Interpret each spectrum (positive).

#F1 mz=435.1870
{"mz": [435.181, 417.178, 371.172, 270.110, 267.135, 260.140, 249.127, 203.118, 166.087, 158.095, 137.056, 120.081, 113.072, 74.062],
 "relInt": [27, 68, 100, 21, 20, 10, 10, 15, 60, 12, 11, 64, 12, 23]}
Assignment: Ion formula probably C20H27N4O7+. A better scan would help confirm this. It comes off at 7.5 min.
Peak assignments: 113.072 C5H9N2O+; 120.081 C8H10N+; 137.056 C3H9N2O4+; 166.087 C9H12NO2+; 203.118 C12H15N2O+; 260.140 C14H18N3O2+ (loss of C6H9NO5); 267.135 C13H19N2O4+ (loss of C7H8N2O3); 371.172 C19H23N4O4+ (loss of CH2O2 + H2O); 417.178 C20H25N4O6+ (loss of H2O)

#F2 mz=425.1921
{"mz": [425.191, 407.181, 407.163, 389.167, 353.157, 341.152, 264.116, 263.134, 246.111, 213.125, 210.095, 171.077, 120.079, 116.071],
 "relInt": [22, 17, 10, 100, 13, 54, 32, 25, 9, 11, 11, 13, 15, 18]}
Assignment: Likely formula C20H28N2O8 ([M+H]+, ion C20H29N2O8+). Class: Carboxylic acids and derivatives. It comes off at 7.5 min.
Peak assignments: 116.071 C5H10NO2+; 171.077 C7H11N2O3+; 213.125 C10H17N2O3+; 246.111 C14H16NO3+ (loss of C6H13NO5); 264.116 C18H16O2+•; 341.152 C19H21N2O4+ (loss of CH8O4); 353.157 C18H25O7+ (loss of C2H4N2O); 407.181 C20H27N2O7+ (loss of H2O); 425.191 C20H29N2O8+ precursor
Structure candidates for C20H28N2O8 [M+H]+, most likely first: O=C(CNC(Cc1ccccc1)C(=O)N1CCCC1C(=O)O)C(O)C(O)C(O)CO (in silico) (0.10); O=C(O)C1CCCN1C(=O)C(Cc1ccccc1)NCC1(O)OC(CO)C(O)C1O (in silico) (0.03); other (0.87)

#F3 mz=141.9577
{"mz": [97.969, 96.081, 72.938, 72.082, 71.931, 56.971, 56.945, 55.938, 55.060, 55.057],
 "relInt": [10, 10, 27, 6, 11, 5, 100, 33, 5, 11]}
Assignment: Likely inorganic or metal-containing ion. It comes off at 7.6 min.

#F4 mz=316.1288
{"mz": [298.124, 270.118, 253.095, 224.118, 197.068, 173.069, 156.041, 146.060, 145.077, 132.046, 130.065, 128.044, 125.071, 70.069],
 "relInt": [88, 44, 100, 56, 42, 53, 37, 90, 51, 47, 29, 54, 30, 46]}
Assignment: Likely formula C16H17N3O4 ([M+H]+, ion C16H18N3O4+). It comes off at 7.6 min.
Peak assignments: 125.071 C6H9N2O+ (loss of C10H9NO3); 128.044 C4H6N3O2+ (loss of C12H12O2); 130.065 C9H8N+ (loss of C7H10N2O4); 145.077 C9H9N2+ (loss of C7H9NO4); 146.060 C9H8NO+ (loss of C7H10N2O3); 156.041 C5H6N3O3+ (loss of C11H12O); 197.068 C9H11NO4+•; 224.118 C14H14N3+ (loss of C2H4O4)
Structure candidates for C16H17N3O4 [M+H]+, most likely first: Asperochramide D, O=C1NC(CC2(O)C(=O)Nc3ccccc32)C(=O)N2CCCC12 (0.34); O=C1C2CC3(O)c4cccc(O)c4NC3N2C(=O)C2CCCN12 (in silico) (0.03); other (0.63)

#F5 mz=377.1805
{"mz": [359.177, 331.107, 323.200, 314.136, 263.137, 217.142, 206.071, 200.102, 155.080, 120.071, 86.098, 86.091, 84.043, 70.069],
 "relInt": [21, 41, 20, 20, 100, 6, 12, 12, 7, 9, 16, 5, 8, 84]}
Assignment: Ion formula probably C18H25N4O5+. A better scan would help confirm this. It comes off at 7.6 min.

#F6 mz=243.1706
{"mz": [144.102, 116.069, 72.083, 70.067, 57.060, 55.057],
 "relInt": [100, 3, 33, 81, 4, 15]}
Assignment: [M+H]+ of C12H22N2O3; a weak lead is CCOC(=O)C1CCCN1C(=O)C(N)C(C)C or something close to it. Some main peaks are unassigned, so the spectrum may be mixed. It comes off at 7.6 min.

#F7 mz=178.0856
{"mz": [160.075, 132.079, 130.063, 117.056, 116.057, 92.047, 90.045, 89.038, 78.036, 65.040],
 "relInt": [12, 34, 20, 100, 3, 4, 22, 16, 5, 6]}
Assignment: Ion formula probably C10H12NO2+. This spectrum alone may not be enough to confirm it. It comes off at 7.7 min.

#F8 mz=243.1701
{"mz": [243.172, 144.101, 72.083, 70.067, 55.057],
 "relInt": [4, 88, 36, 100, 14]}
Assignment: The ion is C12H23N2O3+. Some main peaks are unassigned, so the spectrum may be mixed. It comes off at 7.7 min.

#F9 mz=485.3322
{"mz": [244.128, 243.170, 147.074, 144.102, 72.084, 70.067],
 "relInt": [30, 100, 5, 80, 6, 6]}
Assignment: [2M+H]+ of C12H22N2O3; a weak lead is CCOC(=O)C1CCCN1C(=O)C(N)C(C)C or something close to it. Class: Carboxylic acids and derivatives. This ion alone may not settle the call. It comes off at 7.7 min.
Peak assignments: 144.102 C7H14NO2+; 243.170 C12H23N2O3+

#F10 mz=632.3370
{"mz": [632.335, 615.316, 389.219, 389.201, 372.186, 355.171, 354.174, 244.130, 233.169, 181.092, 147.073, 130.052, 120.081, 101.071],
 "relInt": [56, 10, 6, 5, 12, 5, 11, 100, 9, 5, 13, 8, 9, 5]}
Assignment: Neutral losses: NH3 to 615.316. By mass alone: 120.081 C8H10N+, 101.071 C4H9N2O+. No confident formula. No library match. It comes off at 7.7 min.

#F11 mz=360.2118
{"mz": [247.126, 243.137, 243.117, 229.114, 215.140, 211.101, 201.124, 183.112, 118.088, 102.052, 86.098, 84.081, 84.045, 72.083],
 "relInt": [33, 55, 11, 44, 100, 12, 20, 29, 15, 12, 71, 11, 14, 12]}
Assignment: Ion formula probably C16H30N3O6+. This spectrum alone may not be enough to confirm it. It comes off at 7.7 min.

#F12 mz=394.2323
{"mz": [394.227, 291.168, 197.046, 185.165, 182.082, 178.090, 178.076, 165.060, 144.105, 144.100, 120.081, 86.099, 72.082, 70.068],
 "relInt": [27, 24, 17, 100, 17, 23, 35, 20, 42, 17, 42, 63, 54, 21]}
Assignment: Ion formula probably C20H32N3O5+. It comes off at 7.7 min.

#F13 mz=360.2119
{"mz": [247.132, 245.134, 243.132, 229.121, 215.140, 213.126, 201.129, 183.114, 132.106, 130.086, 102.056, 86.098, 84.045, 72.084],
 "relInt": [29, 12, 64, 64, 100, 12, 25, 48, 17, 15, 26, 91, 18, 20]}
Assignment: [M+H]+ of C16H29N3O6; a weak lead is Ile-Glu-Val, CCC(C)C(N)C(=O)NC(CCC(=O)O)C(=O)NC(C(=O)O)C(C)C or something close to it. It comes off at 7.7 min.
Peak assignments: 84.045 C4H6NO+; 86.098 C5H12N+; 102.056 C4H8NO2+; 130.086 C6H12NO2+; 183.114 C9H15N2O2+ (loss of C7H15NO4); 201.129 C14H17O+ (loss of C2H13N3O5); 213.126 C13H15N3+•; 215.140 C10H19N2O3+ (loss of C6H11NO3); 247.132 C15H19O3+ (loss of CH11N3O3)
Structure candidates for C16H29N3O6 [M+H]+, most likely first: Ile-Glu-Val, CCC(C)C(N)C(=O)NC(CCC(=O)O)C(=O)NC(C(=O)O)C(C)C (0.33); Leu-Glu-Val, CC(C)CC(N)C(=O)NC(CCC(=O)O)C(=O)NC(C(=O)O)C(C)C (0.09); other (0.58)

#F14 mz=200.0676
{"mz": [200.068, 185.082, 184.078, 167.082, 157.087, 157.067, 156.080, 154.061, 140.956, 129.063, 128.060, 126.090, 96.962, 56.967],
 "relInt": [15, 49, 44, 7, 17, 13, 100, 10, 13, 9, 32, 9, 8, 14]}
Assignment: The ion is C10H11NNaO2+. This ion alone may not settle the call. It comes off at 7.7 min.

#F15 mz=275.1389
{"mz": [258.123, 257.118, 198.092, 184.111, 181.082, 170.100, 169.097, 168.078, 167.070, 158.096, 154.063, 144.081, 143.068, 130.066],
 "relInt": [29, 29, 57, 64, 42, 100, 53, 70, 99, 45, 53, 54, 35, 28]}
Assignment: Likely formula C15H18N2O3 ([M+H]+, ion C15H19N2O3+). A better scan would help confirm this. It comes off at 7.7 min.
Peak assignments: 130.066 C9H8N+ (loss of C6H11NO3); 144.081 C10H10N+ (loss of C5H9NO3); 154.063 C8H10O3+•; 158.096 C11H12N+ (loss of C4H7NO3); 167.070 C9H11O3+ (loss of C6H8N2); 168.078 C9H12O3+•; 169.097 C8H13N2O2+ (loss of C7H6O); 184.111 C13H14N+ (loss of C2H5NO3); 198.092 C13H12NO+ (loss of C2H7NO2)

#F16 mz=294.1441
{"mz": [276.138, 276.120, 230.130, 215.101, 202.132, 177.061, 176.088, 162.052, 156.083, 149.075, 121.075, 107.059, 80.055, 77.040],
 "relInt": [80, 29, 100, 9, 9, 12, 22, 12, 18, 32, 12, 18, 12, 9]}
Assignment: Likely formula C14H19N3O4 ([M+H]+, ion C14H20N3O4+). It comes off at 7.8 min.

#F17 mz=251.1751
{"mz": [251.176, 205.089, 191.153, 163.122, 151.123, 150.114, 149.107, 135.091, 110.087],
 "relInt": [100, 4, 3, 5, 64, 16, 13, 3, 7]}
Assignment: By mass alone: 151.123 C9H15N2+, 149.107 C9H13N2+. Ranked ion formulas (unconfirmed): C14H23N2O2+, score 0.40. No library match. It comes off at 7.8 min.

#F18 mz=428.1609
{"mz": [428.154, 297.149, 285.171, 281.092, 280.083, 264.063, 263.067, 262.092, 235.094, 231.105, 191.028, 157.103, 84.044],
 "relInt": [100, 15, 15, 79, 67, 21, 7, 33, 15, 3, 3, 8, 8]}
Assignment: Ranked ion formulas (unconfirmed): C22H23FN3O5+, score 0.14. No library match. It comes off at 7.8 min.

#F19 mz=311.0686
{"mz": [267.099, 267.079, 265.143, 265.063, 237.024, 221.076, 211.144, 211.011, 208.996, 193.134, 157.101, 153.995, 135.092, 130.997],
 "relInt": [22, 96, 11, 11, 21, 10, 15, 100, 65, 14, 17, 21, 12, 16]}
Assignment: Neutral losses: CO2 to 267.079, CH2O2 to 265.063. By mass alone: 135.092 C8H11N2+. No confident formula. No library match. It comes off at 7.8 min.

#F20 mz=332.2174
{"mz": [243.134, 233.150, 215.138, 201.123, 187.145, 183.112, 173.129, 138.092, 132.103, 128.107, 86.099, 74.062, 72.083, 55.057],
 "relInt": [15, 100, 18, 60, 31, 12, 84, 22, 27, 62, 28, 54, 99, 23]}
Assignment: Likely formula C15H29N3O5 ([M+H]+, ion C15H30N3O5+). It comes off at 7.8 min.
Peak assignments: 128.107 C7H14NO+; 132.103 C6H14NO2+; 138.092 C8H12NO+ (loss of C7H18N2O4); 173.129 C8H17N2O2+ (loss of C7H13NO3); 183.112 C9H15N2O2+ (loss of C6H15NO3); 187.145 C9H19N2O2+ (loss of C6H11NO3); 201.123 C9H17N2O3+ (loss of C6H13NO2); 215.138 C10H19N2O3+ (loss of C5H11NO2); 233.150 C10H21N2O4+ (loss of C5H9NO); 243.134 C11H19N2O4+ (loss of C4H11NO)
Structure candidates for C15H29N3O5 [M+H]+, most likely first: Val-Thr-Leu, CC(C)CC(NC(=O)C(NC(=O)C(N)C(C)C)C(C)O)C(=O)O (0.16); Val-Thr-Ile, CCC(C)C(NC(=O)C(NC(=O)C(N)C(C)C)C(C)O)C(=O)O (0.06); other (0.78)

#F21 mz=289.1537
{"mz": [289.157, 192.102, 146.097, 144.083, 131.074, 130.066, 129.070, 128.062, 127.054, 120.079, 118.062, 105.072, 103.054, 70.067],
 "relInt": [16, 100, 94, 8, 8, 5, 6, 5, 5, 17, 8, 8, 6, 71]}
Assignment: Likely formula C16H20N2O3 ([M+H]+, ion C16H21N2O3+). Class: Carboxylic acids and derivatives. It comes off at 7.9 min.
Peak assignments: 103.054 C8H7+ (loss of C8H14N2O3); 127.054 C10H7+ (loss of C6H14N2O3); 129.070 C10H9+ (loss of C6H12N2O3); 130.066 C9H8N+ (loss of C7H13NO3); 146.097 C10H12N+ (loss of C6H9NO3); 192.102 C11H14NO2+ (loss of C5H7NO); 289.157 C16H21N2O3+ precursor

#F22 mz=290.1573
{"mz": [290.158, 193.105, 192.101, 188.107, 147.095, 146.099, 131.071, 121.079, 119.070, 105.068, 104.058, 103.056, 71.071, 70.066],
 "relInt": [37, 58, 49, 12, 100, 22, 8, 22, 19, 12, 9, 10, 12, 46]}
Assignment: The ion is C16H21N2O3+. The selected precursor is its M+1 isotope peak. It comes off at 8.0 min.

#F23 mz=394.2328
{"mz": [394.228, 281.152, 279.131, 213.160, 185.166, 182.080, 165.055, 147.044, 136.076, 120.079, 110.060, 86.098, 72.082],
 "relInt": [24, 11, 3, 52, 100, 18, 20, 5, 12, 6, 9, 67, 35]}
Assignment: [M+H]+ of C20H31N3O5; a weak lead is Leu-Val-Tyr, CC(C)CC(N)C(=O)NC(C(=O)NC(Cc1ccc(O)cc1)C(=O)O)C(C)C or something close to it. It comes off at 8.0 min.
Peak assignments: 72.082 C4H10N+; 110.060 C6H8NO+; 136.076 C8H10NO+; 147.044 C9H7O2+; 165.055 C9H9O3+; 185.166 C10H21N2O+; 213.160 C11H21N2O2+ (loss of C9H11NO3); 281.152 C14H21N2O4+ (loss of C6H11NO)
Structure candidates for C20H31N3O5 [M+H]+, most likely first: Leu-Val-Tyr, CC(C)CC(N)C(=O)NC(C(=O)NC(Cc1ccc(O)cc1)C(=O)O)C(C)C (0.23); Ile-Val-Tyr, CCC(C)C(N)C(=O)NC(C(=O)NC(Cc1ccc(O)cc1)C(=O)O)C(C)C (0.12); other (0.65)

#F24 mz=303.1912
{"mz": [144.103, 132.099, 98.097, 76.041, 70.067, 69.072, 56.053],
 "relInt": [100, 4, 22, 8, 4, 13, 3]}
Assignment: Ranked ion formulas (unconfirmed): C14H27N2O5+, score 0.54. Top candidate: [M+H]+ of C14H26N2O5. If C14H27N2O5+: peaks explained: 144.103 C7H14NO2+, 98.097 C6H12N+. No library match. It comes off at 8.0 min.

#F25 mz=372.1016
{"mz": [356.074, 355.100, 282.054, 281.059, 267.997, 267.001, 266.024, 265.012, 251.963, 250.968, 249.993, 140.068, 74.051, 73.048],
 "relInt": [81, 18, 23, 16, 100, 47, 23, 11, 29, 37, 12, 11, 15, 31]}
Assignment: No confident formula. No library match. It comes off at 8.0 min.

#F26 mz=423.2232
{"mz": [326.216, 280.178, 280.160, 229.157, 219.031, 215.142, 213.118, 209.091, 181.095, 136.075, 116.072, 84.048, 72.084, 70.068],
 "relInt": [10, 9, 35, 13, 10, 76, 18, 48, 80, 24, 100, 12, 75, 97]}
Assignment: Likely formula C20H30N4O6 ([M+H]+, ion C20H31N4O6+). It comes off at 8.0 min.

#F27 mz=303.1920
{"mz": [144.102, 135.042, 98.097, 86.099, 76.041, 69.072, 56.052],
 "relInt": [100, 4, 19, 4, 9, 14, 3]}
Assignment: By mass alone: 98.097 C6H12N+. Ranked ion formulas (unconfirmed): C14H27N2O5+, score 0.10. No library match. It comes off at 8.1 min.

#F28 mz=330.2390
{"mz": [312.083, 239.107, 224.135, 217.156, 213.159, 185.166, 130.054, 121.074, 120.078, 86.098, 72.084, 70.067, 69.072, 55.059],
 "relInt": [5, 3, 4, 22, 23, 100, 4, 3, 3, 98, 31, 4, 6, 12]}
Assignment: Likely formula C16H31N3O4 ([M+H]+, ion C16H32N3O4+). It comes off at 8.1 min.
Peak assignments: 86.098 C5H12N+; 185.166 C10H21N2O+ (loss of C6H11NO3); 213.159 C11H21N2O2+ (loss of C5H11NO2); 217.156 C10H21N2O3+ (loss of C6H11NO)
Structure candidates for C16H31N3O4 [M+H]+, most likely first: Leu-Val-Val, CC(C)CC(N)C(=O)NC(C(=O)NC(C(=O)O)C(C)C)C(C)C (0.11); Ile-Val-Val, CCC(C)C(N)C(=O)NC(C(=O)NC(C(=O)O)C(C)C)C(C)C (0.05); Val-Ile-Val, CCC(C)C(NC(=O)C(N)C(C)C)C(=O)NC(C(=O)O)C(C)C (0.05); Val-Leu-Val, CC(C)CC(NC(=O)C(N)C(C)C)C(=O)NC(C(=O)O)C(C)C (0.03); other (0.76)

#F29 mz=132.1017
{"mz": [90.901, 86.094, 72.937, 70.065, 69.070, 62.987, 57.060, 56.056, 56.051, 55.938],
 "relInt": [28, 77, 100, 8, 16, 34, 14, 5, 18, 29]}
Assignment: The ion is C6H14NO2+. Some main peaks are unassigned, so the spectrum may be mixed. It comes off at 8.1 min.

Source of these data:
Source given for the study: vinegar
Instrument: Agilent 5977B,  TripleTOF5600
Material: commercial vinegar
Data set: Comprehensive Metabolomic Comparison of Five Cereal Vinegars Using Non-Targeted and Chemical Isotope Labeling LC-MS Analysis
Keywords: GC-MS, LC-MS
